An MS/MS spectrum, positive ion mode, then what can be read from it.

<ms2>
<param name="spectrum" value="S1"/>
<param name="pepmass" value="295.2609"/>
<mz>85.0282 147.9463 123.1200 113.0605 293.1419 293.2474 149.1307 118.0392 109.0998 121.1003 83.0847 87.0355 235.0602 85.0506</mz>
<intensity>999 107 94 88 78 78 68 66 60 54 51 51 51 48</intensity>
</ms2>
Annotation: [M+H]+ of C19H34O2; a weak lead is 6-methyl-2-tridecyl-2,3-dihydropyran-4-one, CCCCCCCCCCCCCC1CC(=O)C=C(C)O1 or something close to it. This scan alone may not settle the call. Elutes at 2.5 min.
Annotated peaks: m/z 83.0847 C6H11+ | m/z 85.0282 C4H5O2+ | m/z 113.0605 C6H9O2+ | m/z 121.1003 C9H13+
Candidates for C19H34O2 [M+H]+, with the chance of each: 6-methyl-2-tridecyl-2,3-dihydropyran-4-one, CCCCCCCCCCCCCC1CC(=O)C=C(C)O1: 54% | none of these: 46%

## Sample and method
Organism or sample type: Dictyotales
Instrument: UHPLC-ESI-MS qTof
Preparation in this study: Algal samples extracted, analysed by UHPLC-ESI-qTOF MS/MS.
Title: Dictyotales metabolomes and phylogeny project
